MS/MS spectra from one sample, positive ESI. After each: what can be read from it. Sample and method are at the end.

{"id": "S1", "pepmass": 478.3886, "z": "1+", "energy": 30, "peakList": [[346.3395, 3], [339.7709, 3], [308.7178, 3], [293.0574, 3], [252.9358, 3], [192.8508, 3], [157.9112, 3], [133.8840, 3], [92.1021, 2], [88.1118, 100, "C5H14N+"], [71.0855, 4, "C5H11+"], [56.9363, 2]]}
ID: Tentative composition C29H52NO4+. This scan alone may not settle the call. Retention 12.8 min.

{"id": "S2", "pepmass": 820.7378, "z": "1+", "energy": 30, "peakList": [[549.4884, 100, "C35H65O4+"], [547.4794, 82], [327.9379, 65], [268.8910, 58], [78.9711, 57]]}
ID: Tentative composition C51H98NO6+. Class: Glycerolipids. Retention 12.9 min.

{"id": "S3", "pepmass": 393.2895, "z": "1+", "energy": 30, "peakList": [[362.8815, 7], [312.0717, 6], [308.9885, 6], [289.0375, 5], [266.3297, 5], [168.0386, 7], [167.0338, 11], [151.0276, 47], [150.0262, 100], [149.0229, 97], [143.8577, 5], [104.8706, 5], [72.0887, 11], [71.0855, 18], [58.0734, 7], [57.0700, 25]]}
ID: By mass alone: 71.0855 C5H11+, 57.0700 C4H9+. Retention 13.7 min.

{"id": "S4", "pepmass": 279.1588, "z": "1+", "energy": 30, "peakList": [[167.0336, 4], [149.0230, 100, "C8H5O3+"], [80.9475, 3], [71.0854, 5, "C5H11+"], [57.0699, 5, "C4H9+"]]}
ID: Tentatively MEHP, CCCCC(CC)COC(=O)c1ccccc1C(=O)O (C16H22O4, [M+H]+). Class: Benzene and substituted derivatives. Retention 13.8 min.
Ranked candidates for C16H22O4 [M+H]+: MEHP, CCCCC(CC)COC(=O)c1ccccc1C(=O)O, p=0.66 | Octyl hydrogen phthalate, CCCCCCCCOC(=O)c1ccccc1C(=O)O, p=0.04 | none of these, p=0.30

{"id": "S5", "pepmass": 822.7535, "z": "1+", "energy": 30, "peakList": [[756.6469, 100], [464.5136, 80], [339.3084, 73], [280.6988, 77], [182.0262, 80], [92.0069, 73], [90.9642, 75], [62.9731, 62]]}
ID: Tentative composition C51H100NO6+. Some main peaks are unassigned, so the spectrum may be mixed. Retention 13.9 min.

{"id": "S6", "pepmass": 678.4699, "z": "1+", "energy": 30, "peakList": [[647.2592, 4], [272.0954, 4], [268.1289, 4], [196.8303, 3], [184.0730, 100, "C5H15NO4P+"], [154.8658, 3], [86.0962, 5, "C5H12N+"]]}
ID: Tentative composition C35H69NO9P+. Retention 14.2 min.

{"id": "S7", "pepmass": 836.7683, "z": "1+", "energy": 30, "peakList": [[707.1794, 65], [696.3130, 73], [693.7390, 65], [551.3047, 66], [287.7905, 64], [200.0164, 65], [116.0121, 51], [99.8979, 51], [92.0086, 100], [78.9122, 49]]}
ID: Tentative composition C52H102NO6+. This scan alone may not settle the call. Some main peaks are unassigned, so the spectrum may be mixed. Retention 14.5 min.

{"id": "S8", "pepmass": 363.2520, "z": "1+", "energy": 30, "peakList": [[295.2889, 7], [183.8222, 7], [149.0233, 100, "C8H5O3+"], [120.9606, 6], [92.0099, 27], [90.9768, 9], [62.0263, 5], [57.0700, 87, "C4H9+"]]}
ID: Likely formula C22H34O4 ([M+H]+, ion C22H35O4+). Class: Benzene and substituted derivatives. Retention 14.6 min.
Ranked candidates for C22H34O4 [M+H]+: Diisoheptyl phthalate, CC(C)CCCCOC(=O)c1ccccc1C(=O)OCCCCC(C)C, p=0.23 | Diheptyl phthalate, CCCCCCCOC(=O)c1ccccc1C(=O)OCCCCCCC, p=0.18 | none of these, p=0.59

{"id": "S9", "pepmass": 492.4036, "z": "1+", "energy": 30, "peakList": [[102.1272, 100], [85.1009, 9, "C6H13+"], [60.0807, 2]]}
ID: Tentative composition C30H54NO4+. Retention 14.6 min.

{"id": "S10", "pepmass": 419.3146, "z": "1+", "energy": 30, "peakList": [[149.0229, 72, "C8H5O3+"], [143.0672, 16], [112.1114, 10], [101.1391, 10], [85.1011, 35, "C6H13+"], [71.0854, 100, "C5H11+"], [57.0699, 32, "C4H9+"]]}
ID: Likely formula C26H42O4 ([M+H]+, ion C26H43O4+). Class: Benzene and substituted derivatives. Retention 14.7 min.
Ranked candidates for C26H42O4 [M+H]+: Diisononyl phthalate, CC(C)CCCCCCOC(=O)c1ccccc1C(=O)OCCCCCCC(C)C, p=0.30 | Bis(3,5,5-trimethylhexyl) phthalate, CC(CCOC(=O)c1ccccc1C(=O)OCCC(C)CC(C)(C)C)CC(C)(C)C, p=0.05 | bis(2,4-dimethylheptyl) benzene-1,2-dicarboxylate, CCCC(C)CC(C)COC(=O)c1ccccc1C(=O)OCC(C)CC(C)CCC, p=0.03 | none of these, p=0.62

{"id": "S11", "pepmass": 259.1898, "z": "1+", "energy": 30, "peakList": [[147.0648, 36, "C6H11O4+"], [129.0540, 100, "C6H9O3+"], [111.0437, 82, "C6H7O2+"], [110.1478, 8], [101.0593, 77, "C5H9O2+"], [92.0103, 13], [83.0493, 16, "C5H7O+"], [71.0854, 28, "C5H11+"], [57.0699, 31, "C4H9+"]]}
ID: Likely Mono(2-ethylhexyl) adipate, CCCCC(CC)COC(=O)CCCCC(=O)O or a close isomer (C14H26O4, [M+H]+). Class: Fatty Acyls. Retention 14.9 min.
Ranked candidates for C14H26O4 [M+H]+: Mono(2-ethylhexyl) adipate, CCCCC(CC)COC(=O)CCCCC(=O)O, p=0.40 | Diisobutyl adipate, CC(C)COC(=O)CCCCC(=O)OCC(C)C, p=0.04 | none of these, p=0.56

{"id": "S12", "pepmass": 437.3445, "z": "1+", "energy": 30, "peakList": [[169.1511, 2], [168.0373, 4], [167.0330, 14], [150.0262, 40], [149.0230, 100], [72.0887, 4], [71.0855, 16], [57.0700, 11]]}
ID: Likely formula C26H42O4 ([M+NH4]+, ion C26H46NO4+). Class: Benzene and substituted derivatives. What was isolated is the M+1 isotope of that ion. Retention 15.0 min.

{"id": "S13", "pepmass": 419.3144, "z": "1+", "energy": 30, "peakList": [[321.0938, 14], [272.0759, 13], [218.9979, 15], [149.0229, 100, "C8H5O3+"], [92.0124, 14], [92.0081, 14], [85.1009, 60, "C6H13+"], [71.0854, 89, "C5H11+"], [58.9677, 12], [57.0699, 46, "C4H9+"]]}
ID: Likely formula C26H42O4 ([M+H]+, ion C26H43O4+). Class: Benzene and substituted derivatives. Retention 15.1 min.
Ranked candidates for C26H42O4 [M+H]+: Diisononyl phthalate, CC(C)CCCCCCOC(=O)c1ccccc1C(=O)OCCCCCCC(C)C, p=0.30 | Bis(3,5,5-trimethylhexyl) phthalate, CC(CCOC(=O)c1ccccc1C(=O)OCCC(C)CC(C)(C)C)CC(C)(C)C, p=0.05 | bis(2,4-dimethylheptyl) benzene-1,2-dicarboxylate, CCCC(C)CC(C)COC(=O)c1ccccc1C(=O)OCC(C)CC(C)CCC, p=0.03 | none of these, p=0.62

{"id": "S14", "pepmass": 621.3094, "z": "1+", "energy": 30, "peakList": [[621.3144, 31, "precursor"], [585.7434, 17], [509.1833, 67, "C25H35O7P2+"], [453.1207, 50, "C21H27O7P2+"], [397.0614, 24], [297.1257, 19, "C22H17O+"], [279.1151, 55], [275.2836, 17], [271.2058, 27, "C19H27O+"], [241.1509, 18], [223.0521, 100, "C11H12O3P+"], [215.1422, 34, "C15H19O+"], [211.7998, 16], [187.9501, 17], [92.0079, 57], [57.0700, 39, "C4H9+"]]}
ID: [M+H]+ of C33H50O7P2; a weak lead is CC(C)(C)c1ccc(OP2OCC3(CO2)COP(=O)(Oc2ccc(C(C)(C)C)cc2C(C)(C)C)OC3)c(C(C)(C)C)c1 or something close to it. Retention 15.3 min.

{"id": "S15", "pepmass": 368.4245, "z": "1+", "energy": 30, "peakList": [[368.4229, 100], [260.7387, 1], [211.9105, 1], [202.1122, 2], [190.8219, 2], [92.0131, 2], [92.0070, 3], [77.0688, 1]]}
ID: Tentative composition C25H54N+. Retention 15.4 min.

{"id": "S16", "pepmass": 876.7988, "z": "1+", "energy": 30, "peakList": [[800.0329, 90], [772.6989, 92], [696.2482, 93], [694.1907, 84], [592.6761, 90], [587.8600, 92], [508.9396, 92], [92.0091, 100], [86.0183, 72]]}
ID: Tentative composition C55H106NO6+. This scan alone may not settle the call. Some main peaks are unassigned, so the spectrum may be mixed. Retention 15.7 min.

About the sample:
Sample origin: Mus musculus
Acquired on: Thermo Q Exactive Orbitrap
Preparation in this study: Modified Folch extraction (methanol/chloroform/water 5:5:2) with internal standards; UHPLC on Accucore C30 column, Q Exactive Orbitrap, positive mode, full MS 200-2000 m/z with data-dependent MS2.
This injection: material: differentiated adipocytes (cultured cells); dose: 100 uM; time: 96 h; treatment: odd-chain fatty acid mix (FA 15:0, FA 17:0); strain: 3T3-L1; genotype: wild type
Title: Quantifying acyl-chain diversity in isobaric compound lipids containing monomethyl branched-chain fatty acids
